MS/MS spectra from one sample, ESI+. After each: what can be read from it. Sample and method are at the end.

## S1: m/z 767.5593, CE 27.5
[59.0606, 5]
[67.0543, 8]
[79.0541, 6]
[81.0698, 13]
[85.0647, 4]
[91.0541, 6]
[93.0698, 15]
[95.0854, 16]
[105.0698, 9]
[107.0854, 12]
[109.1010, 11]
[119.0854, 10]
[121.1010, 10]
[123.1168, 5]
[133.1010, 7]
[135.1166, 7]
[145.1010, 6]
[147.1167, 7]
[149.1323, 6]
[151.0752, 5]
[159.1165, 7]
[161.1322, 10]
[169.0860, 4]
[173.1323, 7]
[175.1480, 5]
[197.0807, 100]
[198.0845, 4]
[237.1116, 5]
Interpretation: Low-mass fragments fit 173.1323 C13H17+, 161.1322 C12H17+, 159.1165 C12H15+, 151.0752 C9H11O2+, 149.1323 C11H17+, 147.1167 C11H15+, 145.1010 C11H13+, 135.1166 C10H15+, 133.1010 C10H13+, 119.0854 C9H11+, 109.1010 C8H13+, 107.0854 C8H11+, 105.0698 C8H9+, 95.0854 C7H11+, 93.0698 C7H9+, 91.0541 C7H7+, 81.0698 C6H9+, 79.0541 C6H7+, 67.0543 C5H7+, 59.0606 C2H7N2+.

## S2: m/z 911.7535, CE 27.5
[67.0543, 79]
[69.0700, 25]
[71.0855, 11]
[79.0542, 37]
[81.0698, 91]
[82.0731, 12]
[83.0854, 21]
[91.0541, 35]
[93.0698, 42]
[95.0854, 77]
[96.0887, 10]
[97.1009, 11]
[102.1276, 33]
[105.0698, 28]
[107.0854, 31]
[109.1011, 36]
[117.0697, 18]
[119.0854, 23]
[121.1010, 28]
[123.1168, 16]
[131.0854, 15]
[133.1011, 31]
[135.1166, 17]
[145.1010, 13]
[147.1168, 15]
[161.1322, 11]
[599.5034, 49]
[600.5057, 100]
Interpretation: Low-mass fragments fit 161.1322 C12H17+, 147.1168 C11H15+, 145.1010 C11H13+, 135.1166 C10H15+, 133.1011 C10H13+, 131.0854 C10H11+, 119.0854 C9H11+, 117.0697 C9H9+, 109.1011 C8H13+, 107.0854 C8H11+, 105.0698 C8H9+, 102.1276 C6H16N+, 97.1009 C7H13+, 95.0854 C7H11+, 93.0698 C7H9+, 91.0541 C7H7+, 83.0854 C6H11+, 81.0698 C6H9+, 79.0542 C6H7+, 71.0855 C5H11+, 69.0700 C5H9+, 67.0543 C5H7+. Often a marker: 91.0541 (benzyl or tropylium); isomers are possible.

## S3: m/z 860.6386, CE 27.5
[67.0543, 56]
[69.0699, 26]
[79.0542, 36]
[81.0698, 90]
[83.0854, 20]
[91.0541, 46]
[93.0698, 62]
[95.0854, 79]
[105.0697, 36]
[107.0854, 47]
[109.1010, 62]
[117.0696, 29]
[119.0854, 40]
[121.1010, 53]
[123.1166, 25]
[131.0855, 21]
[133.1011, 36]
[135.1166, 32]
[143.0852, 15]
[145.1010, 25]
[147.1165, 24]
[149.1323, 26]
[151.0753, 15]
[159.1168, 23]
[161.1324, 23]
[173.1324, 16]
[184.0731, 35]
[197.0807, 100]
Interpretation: Low-mass fragments fit 173.1324 C13H17+, 161.1324 C12H17+, 159.1168 C12H15+, 151.0753 C9H11O2+, 149.1323 C11H17+, 147.1165 C11H15+, 145.1010 C11H13+, 143.0852 C11H11+, 135.1166 C10H15+, 133.1011 C10H13+, 131.0855 C10H11+, 119.0854 C9H11+, 117.0696 C9H9+, 109.1010 C8H13+, 107.0854 C8H11+, 105.0697 C8H9+, 95.0854 C7H11+, 93.0698 C7H9+, 91.0541 C7H7+, 83.0854 C6H11+, 81.0698 C6H9+, 79.0542 C6H7+, 69.0699 C5H9+, 67.0543 C5H7+. Often a marker: 91.0541 (benzyl or tropylium); isomers are possible.

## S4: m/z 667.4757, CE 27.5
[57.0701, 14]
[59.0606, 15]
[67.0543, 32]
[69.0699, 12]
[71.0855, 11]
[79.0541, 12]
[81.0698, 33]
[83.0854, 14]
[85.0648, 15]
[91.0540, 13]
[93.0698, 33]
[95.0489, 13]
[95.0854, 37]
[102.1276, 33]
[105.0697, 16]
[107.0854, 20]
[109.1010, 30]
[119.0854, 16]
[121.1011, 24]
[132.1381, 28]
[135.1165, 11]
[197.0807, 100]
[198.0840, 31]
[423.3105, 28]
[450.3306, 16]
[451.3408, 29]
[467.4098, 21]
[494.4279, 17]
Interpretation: Low-mass fragments fit 135.1165 C10H15+, 132.1381 C7H18NO+, 119.0854 C9H11+, 109.1010 C8H13+, 107.0854 C8H11+, 105.0697 C8H9+, 102.1276 C6H16N+, 95.0854 C7H11+, 95.0489 C6H7O+, 93.0698 C7H9+, 91.0540 C7H7+, 85.0648 C5H9O+, 83.0854 C6H11+, 81.0698 C6H9+, 79.0541 C6H7+, 71.0855 C5H11+, 69.0699 C5H9+, 67.0543 C5H7+, 59.0606 C2H7N2+, 57.0701 C4H9+.

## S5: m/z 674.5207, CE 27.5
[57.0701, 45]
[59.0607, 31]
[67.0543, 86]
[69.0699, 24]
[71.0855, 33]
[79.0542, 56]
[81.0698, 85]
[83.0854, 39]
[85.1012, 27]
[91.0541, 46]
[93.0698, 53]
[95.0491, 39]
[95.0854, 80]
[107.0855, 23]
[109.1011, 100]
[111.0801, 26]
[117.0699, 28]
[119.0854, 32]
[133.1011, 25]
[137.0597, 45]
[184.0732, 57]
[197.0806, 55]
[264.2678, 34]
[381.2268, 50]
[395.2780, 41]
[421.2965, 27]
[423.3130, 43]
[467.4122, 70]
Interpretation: Low-mass fragments fit 137.0597 C8H9O2+, 133.1011 C10H13+, 119.0854 C9H11+, 117.0699 C9H9+, 111.0801 C7H11O+, 109.1011 C8H13+, 107.0855 C8H11+, 95.0854 C7H11+, 95.0491 C6H7O+, 93.0698 C7H9+, 91.0541 C7H7+, 85.1012 C6H13+, 83.0854 C6H11+, 81.0698 C6H9+, 79.0542 C6H7+, 71.0855 C5H11+, 69.0699 C5H9+, 67.0543 C5H7+, 59.0607 C2H7N2+, 57.0701 C4H9+. Often a marker: 91.0541 (benzyl or tropylium); isomers are possible.

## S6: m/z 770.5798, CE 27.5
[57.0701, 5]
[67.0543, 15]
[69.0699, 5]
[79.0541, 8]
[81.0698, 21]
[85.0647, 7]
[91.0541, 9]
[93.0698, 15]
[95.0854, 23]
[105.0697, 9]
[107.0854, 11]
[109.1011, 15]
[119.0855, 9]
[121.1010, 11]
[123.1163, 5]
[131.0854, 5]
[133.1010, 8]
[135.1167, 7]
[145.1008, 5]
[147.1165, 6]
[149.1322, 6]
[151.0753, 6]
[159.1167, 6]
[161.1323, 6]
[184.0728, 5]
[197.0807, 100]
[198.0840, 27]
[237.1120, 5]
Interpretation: Low-mass fragments fit 161.1323 C12H17+, 159.1167 C12H15+, 151.0753 C9H11O2+, 149.1322 C11H17+, 147.1165 C11H15+, 135.1167 C10H15+, 133.1010 C10H13+, 119.0855 C9H11+, 109.1011 C8H13+, 107.0854 C8H11+, 105.0697 C8H9+, 95.0854 C7H11+, 93.0698 C7H9+, 91.0541 C7H7+, 85.0647 C5H9O+, 81.0698 C6H9+, 79.0541 C6H7+, 69.0699 C5H9+, 67.0543 C5H7+.

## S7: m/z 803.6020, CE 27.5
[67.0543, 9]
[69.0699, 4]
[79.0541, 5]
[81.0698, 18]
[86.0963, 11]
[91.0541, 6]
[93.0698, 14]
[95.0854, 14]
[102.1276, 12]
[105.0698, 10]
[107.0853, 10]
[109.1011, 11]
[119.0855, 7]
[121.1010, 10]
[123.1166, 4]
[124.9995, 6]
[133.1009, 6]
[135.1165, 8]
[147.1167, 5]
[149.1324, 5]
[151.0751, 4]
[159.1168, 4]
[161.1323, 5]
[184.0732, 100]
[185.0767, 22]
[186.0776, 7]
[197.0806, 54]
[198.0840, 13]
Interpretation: Low-mass fragments fit 161.1323 C12H17+, 135.1165 C10H15+, 133.1009 C10H13+, 119.0855 C9H11+, 109.1011 C8H13+, 107.0853 C8H11+, 105.0698 C8H9+, 102.1276 C6H16N+, 95.0854 C7H11+, 93.0698 C7H9+, 91.0541 C7H7+, 86.0963 C5H12N+, 81.0698 C6H9+, 67.0543 C5H7+.

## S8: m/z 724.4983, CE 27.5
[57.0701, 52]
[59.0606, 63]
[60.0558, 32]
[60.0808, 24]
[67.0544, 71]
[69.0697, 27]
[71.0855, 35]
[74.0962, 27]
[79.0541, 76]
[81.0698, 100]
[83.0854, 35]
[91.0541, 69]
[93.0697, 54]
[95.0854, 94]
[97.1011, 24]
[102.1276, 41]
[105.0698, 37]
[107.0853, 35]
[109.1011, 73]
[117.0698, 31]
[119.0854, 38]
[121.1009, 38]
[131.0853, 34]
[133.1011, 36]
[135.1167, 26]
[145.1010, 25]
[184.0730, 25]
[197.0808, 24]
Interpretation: Best ion formula, uncertain: C40H70NO10+. This spectrum alone may not be enough to confirm it.
Peak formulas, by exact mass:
197.0808 = C10H13O4+
145.1010 = C11H13+
135.1167 = C10H15+
133.1011 = C10H13+
131.0853 = C10H11+
119.0854 = C9H11+
117.0698 = C9H9+
109.1011 = C8H13+
107.0853 = C8H11+
105.0698 = C8H9+
97.1011 = C7H13+
95.0854 = C7H11+
93.0697 = C7H9+
91.0541 = C7H7+
83.0854 = C6H11+
81.0698 = C6H9+
79.0541 = C6H7+
71.0855 = C5H11+
69.0697 = C5H9+
67.0544 = C5H7+
57.0701 = C4H9+

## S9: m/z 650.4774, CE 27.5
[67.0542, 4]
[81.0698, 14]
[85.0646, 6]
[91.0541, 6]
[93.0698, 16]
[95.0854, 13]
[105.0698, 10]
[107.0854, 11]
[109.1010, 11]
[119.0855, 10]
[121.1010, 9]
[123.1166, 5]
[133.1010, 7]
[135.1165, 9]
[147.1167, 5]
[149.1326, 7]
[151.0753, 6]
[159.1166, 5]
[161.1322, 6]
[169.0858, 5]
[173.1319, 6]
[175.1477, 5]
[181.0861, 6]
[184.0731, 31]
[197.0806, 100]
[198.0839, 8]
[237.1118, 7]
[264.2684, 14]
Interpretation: Candidate ion formulas, none certain: C41H64NO5+ (score 0.76, explains 96%). Under C41H64NO5+: peaks explained: 264.2684 C18H34N+, 237.1118 C13H17O4+, 197.0806 C10H13O4+, 181.0861 C10H13O3+, 175.1477 C13H19+, 173.1319 C13H17+, 169.0858 C9H13O3+, 161.1322 C12H17+, 159.1166 C12H15+, 151.0753 C9H11O2+, 149.1326 C11H17+, 147.1167 C11H15+, 135.1165 C10H15+, 133.1010 C10H13+, 119.0855 C9H11+, 109.1010 C8H13+, 107.0854 C8H11+, 105.0698 C8H9+, 95.0854 C7H11+, 93.0698 C7H9+, 91.0541 C7H7+, 85.0646 C5H9O+, 81.0698 C6H9+, 67.0542 C5H7+.

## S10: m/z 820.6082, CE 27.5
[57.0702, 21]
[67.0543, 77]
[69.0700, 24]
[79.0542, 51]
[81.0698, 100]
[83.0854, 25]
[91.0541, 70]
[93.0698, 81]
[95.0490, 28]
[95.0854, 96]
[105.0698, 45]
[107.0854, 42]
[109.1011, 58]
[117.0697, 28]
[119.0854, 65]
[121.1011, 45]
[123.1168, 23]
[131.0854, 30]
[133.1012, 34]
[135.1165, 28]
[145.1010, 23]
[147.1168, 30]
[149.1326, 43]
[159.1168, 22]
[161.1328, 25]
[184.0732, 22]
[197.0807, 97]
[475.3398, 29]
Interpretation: Low-mass fragments fit 159.1168 C12H15+, 149.1326 C11H17+, 147.1168 C11H15+, 145.1010 C11H13+, 135.1165 C10H15+, 133.1012 C10H13+, 131.0854 C10H11+, 119.0854 C9H11+, 117.0697 C9H9+, 109.1011 C8H13+, 107.0854 C8H11+, 105.0698 C8H9+, 95.0854 C7H11+, 95.0490 C6H7O+, 93.0698 C7H9+, 91.0541 C7H7+, 83.0854 C6H11+, 81.0698 C6H9+, 79.0542 C6H7+, 69.0700 C5H9+, 67.0543 C5H7+, 57.0702 C4H9+. Often a marker: 91.0541 (benzyl or tropylium); isomers are possible.

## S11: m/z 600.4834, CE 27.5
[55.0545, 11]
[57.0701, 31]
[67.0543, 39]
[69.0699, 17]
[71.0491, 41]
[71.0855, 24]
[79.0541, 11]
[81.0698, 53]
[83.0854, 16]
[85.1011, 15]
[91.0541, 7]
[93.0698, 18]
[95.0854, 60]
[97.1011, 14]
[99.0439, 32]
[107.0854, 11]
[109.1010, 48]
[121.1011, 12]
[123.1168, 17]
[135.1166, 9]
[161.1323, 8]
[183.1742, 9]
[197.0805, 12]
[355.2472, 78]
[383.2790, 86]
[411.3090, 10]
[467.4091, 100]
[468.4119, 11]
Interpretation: Best ion formula, uncertain: C34H66NO7+.
Peak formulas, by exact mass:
467.4091 = C29H55O4+ (loss of C5H11NO3)
411.3090 = C24H43O5+ (loss of C10H23NO2)
383.2790 = C22H39O5+
355.2472 = C20H35O5+
197.0805 = C10H13O4+
183.1742 = C12H23O+
161.1323 = C12H17+
135.1166 = C10H15+
109.1010 = C8H13+
107.0854 = C8H11+
99.0439 = C5H7O2+
97.1011 = C7H13+
95.0854 = C7H11+
93.0698 = C7H9+
91.0541 = C7H7+
85.1011 = C6H13+
83.0854 = C6H11+
81.0698 = C6H9+
79.0541 = C6H7+
71.0855 = C5H11+
71.0491 = C4H7O+
69.0699 = C5H9+
67.0543 = C5H7+
57.0701 = C4H9+
55.0545 = C4H7+

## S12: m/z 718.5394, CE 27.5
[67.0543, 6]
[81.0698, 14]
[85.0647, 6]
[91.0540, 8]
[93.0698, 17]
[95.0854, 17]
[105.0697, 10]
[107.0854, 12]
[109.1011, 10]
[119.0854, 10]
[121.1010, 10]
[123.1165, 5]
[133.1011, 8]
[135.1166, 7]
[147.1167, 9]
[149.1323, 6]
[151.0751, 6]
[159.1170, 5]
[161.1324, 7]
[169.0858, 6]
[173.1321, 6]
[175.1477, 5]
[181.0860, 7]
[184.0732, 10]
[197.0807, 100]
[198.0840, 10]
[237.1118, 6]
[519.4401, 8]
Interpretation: Candidate ion formulas, none certain: C46H72NO5+ (score 0.67, explains 95%); C39H77NO8P+ (score 0.13, explains 95%). Under C46H72NO5+: peaks explained: 519.4401 C33H59O4+, 237.1118 C13H17O4+, 197.0807 C10H13O4+, 181.0860 C10H13O3+, 175.1477 C13H19+, 173.1321 C13H17+, 169.0858 C9H13O3+, 161.1324 C12H17+, 159.1170 C12H15+, 151.0751 C9H11O2+, 149.1323 C11H17+, 147.1167 C11H15+, 135.1166 C10H15+, 133.1011 C10H13+, 119.0854 C9H11+, 109.1011 C8H13+, 107.0854 C8H11+, 105.0697 C8H9+, 95.0854 C7H11+, 93.0698 C7H9+, 91.0540 C7H7+, 85.0647 C5H9O+, 81.0698 C6H9+, 67.0543 C5H7+. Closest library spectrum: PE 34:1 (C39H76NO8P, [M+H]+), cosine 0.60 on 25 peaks; too weak to name it.

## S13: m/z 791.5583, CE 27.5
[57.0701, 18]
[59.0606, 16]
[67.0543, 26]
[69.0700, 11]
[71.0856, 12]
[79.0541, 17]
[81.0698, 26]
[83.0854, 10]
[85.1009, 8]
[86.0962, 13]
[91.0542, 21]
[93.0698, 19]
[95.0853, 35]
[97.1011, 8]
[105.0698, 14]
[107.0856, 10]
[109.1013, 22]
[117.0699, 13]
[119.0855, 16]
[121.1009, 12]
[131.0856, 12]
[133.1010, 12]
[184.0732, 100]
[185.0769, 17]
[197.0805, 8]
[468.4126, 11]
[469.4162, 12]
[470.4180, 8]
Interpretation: Low-mass fragments fit 133.1010 C10H13+, 131.0856 C10H11+, 119.0855 C9H11+, 117.0699 C9H9+, 109.1013 C8H13+, 107.0856 C8H11+, 105.0698 C8H9+, 97.1011 C7H13+, 95.0853 C7H11+, 93.0698 C7H9+, 91.0542 C7H7+, 86.0962 C5H12N+, 85.1009 C6H13+, 83.0854 C6H11+, 81.0698 C6H9+, 79.0541 C6H7+, 71.0856 C5H11+, 69.0700 C5H9+, 67.0543 C5H7+, 59.0606 C2H7N2+, 57.0701 C4H9+. Often a marker: 91.0542 (benzyl or tropylium); isomers are possible.

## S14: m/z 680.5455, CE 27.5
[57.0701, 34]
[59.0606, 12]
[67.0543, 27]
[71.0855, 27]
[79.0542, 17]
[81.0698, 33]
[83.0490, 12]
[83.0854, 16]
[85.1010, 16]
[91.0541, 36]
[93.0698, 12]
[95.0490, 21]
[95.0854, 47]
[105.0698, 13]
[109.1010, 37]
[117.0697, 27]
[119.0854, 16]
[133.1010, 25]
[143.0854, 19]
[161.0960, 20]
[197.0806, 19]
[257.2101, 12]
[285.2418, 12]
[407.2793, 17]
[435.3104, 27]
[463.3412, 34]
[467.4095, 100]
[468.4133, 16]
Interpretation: Best ion formula, uncertain: C40H74NO7+.
Peak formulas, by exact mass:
467.4095 = C29H55O4+
463.3412 = C28H47O5+
435.3104 = C26H43O5+
407.2793 = C24H39O5+
285.2418 = C17H33O3+
257.2101 = C15H29O3+
197.0806 = C10H13O4+
161.0960 = C11H13O+
143.0854 = C11H11+
133.1010 = C10H13+
119.0854 = C9H11+
117.0697 = C9H9+
109.1010 = C8H13+
105.0698 = C8H9+
95.0854 = C7H11+
95.0490 = C6H7O+
93.0698 = C7H9+
91.0541 = C7H7+
85.1010 = C6H13+
83.0854 = C6H11+
83.0490 = C5H7O+
81.0698 = C6H9+
79.0542 = C6H7+
71.0855 = C5H11+
67.0543 = C5H7+
57.0701 = C4H9+

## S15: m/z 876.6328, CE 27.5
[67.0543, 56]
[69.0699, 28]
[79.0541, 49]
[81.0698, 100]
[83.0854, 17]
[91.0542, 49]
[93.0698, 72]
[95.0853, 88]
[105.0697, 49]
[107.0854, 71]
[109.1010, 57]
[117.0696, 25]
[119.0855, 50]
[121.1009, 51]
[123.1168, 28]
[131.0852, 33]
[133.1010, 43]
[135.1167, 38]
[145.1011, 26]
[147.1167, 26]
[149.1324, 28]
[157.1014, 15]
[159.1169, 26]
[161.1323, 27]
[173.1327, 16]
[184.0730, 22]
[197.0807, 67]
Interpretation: Low-mass fragments fit 173.1327 C13H17+, 161.1323 C12H17+, 159.1169 C12H15+, 157.1014 C12H13+, 149.1324 C11H17+, 147.1167 C11H15+, 145.1011 C11H13+, 135.1167 C10H15+, 133.1010 C10H13+, 131.0852 C10H11+, 119.0855 C9H11+, 117.0696 C9H9+, 109.1010 C8H13+, 107.0854 C8H11+, 105.0697 C8H9+, 95.0853 C7H11+, 93.0698 C7H9+, 91.0542 C7H7+, 83.0854 C6H11+, 81.0698 C6H9+, 79.0541 C6H7+, 69.0699 C5H9+, 67.0543 C5H7+. Often a marker: 91.0542 (benzyl or tropylium); isomers are possible.

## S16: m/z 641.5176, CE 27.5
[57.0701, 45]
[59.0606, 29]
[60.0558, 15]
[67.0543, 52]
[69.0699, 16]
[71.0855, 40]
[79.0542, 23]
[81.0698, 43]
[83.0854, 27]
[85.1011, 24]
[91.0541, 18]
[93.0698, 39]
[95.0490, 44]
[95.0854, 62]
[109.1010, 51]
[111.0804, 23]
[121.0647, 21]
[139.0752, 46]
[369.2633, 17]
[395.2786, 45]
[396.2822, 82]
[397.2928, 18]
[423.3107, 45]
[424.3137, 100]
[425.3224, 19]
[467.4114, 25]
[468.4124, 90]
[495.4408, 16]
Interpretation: Low-mass fragments fit 139.0752 C8H11O2+, 121.0647 C8H9O+, 111.0804 C7H11O+, 109.1010 C8H13+, 95.0854 C7H11+, 95.0490 C6H7O+, 93.0698 C7H9+, 91.0541 C7H7+, 85.1011 C6H13+, 83.0854 C6H11+, 81.0698 C6H9+, 79.0542 C6H7+, 71.0855 C5H11+, 69.0699 C5H9+, 67.0543 C5H7+, 59.0606 C2H7N2+, 57.0701 C4H9+. Often a marker: 91.0541 (benzyl or tropylium); isomers are possible.

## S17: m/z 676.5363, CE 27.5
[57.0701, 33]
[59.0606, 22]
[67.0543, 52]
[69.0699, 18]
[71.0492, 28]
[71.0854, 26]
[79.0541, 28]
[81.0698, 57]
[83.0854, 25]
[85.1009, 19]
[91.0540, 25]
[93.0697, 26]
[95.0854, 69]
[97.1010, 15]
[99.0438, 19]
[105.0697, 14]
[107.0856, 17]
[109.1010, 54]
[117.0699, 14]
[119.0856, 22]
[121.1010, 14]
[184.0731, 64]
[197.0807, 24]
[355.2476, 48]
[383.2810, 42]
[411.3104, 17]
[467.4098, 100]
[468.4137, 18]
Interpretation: Low-mass fragments fit 119.0856 C9H11+, 117.0699 C9H9+, 109.1010 C8H13+, 107.0856 C8H11+, 105.0697 C8H9+, 99.0438 C5H7O2+, 97.1010 C7H13+, 95.0854 C7H11+, 93.0697 C7H9+, 91.0540 C7H7+, 85.1009 C6H13+, 83.0854 C6H11+, 81.0698 C6H9+, 79.0541 C6H7+, 71.0854 C5H11+, 71.0492 C4H7O+, 69.0699 C5H9+, 67.0543 C5H7+, 59.0606 C2H7N2+, 57.0701 C4H9+. Often a marker: 91.0540 (benzyl or tropylium); isomers are possible.

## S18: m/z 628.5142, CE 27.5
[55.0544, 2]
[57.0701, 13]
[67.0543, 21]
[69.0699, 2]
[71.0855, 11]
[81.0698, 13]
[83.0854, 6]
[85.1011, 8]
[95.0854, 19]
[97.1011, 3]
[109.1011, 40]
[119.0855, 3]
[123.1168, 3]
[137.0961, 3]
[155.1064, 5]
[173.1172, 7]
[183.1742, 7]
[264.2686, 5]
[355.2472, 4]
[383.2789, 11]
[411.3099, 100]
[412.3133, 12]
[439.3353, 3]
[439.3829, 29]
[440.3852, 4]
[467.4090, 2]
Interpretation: Best ion formula, uncertain: C36H70NO7+.
Peak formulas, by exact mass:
411.3099 = C24H43O5+
383.2789 = C22H39O5+
264.2686 = C18H34N+
183.1742 = C12H23O+
173.1172 = C9H17O3+
155.1064 = C9H15O2+
109.1011 = C8H13+
95.0854 = C7H11+
85.1011 = C6H13+
83.0854 = C6H11+
81.0698 = C6H9+
71.0855 = C5H11+
67.0543 = C5H7+
57.0701 = C4H9+

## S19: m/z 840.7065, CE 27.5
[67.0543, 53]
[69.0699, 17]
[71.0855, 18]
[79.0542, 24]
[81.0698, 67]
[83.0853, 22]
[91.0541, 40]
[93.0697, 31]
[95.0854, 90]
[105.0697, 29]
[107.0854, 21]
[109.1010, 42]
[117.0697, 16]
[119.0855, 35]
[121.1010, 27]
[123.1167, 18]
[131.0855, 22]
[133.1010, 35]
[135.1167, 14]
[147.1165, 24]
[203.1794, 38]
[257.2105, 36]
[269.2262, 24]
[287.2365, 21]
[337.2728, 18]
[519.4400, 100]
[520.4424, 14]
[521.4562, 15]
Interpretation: Likely formula C53H90O6 ([M+NH4]+, ion C53H94NO6+). Class: Glycerolipids.
Peak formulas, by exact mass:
521.4562 = C33H61O4+
519.4400 = C33H59O4+
337.2728 = C21H37O3+
287.2365 = C20H31O+
269.2262 = C20H29+
257.2105 = C15H29O3+
203.1794 = C15H23+
147.1165 = C11H15+
135.1167 = C10H15+
133.1010 = C10H13+
131.0855 = C10H11+
119.0855 = C9H11+
117.0697 = C9H9+
109.1010 = C8H13+
107.0854 = C8H11+
105.0697 = C8H9+
95.0854 = C7H11+
93.0697 = C7H9+
91.0541 = C7H7+
83.0853 = C6H11+
81.0698 = C6H9+
79.0542 = C6H7+
71.0855 = C5H11+
69.0699 = C5H9+
67.0543 = C5H7+
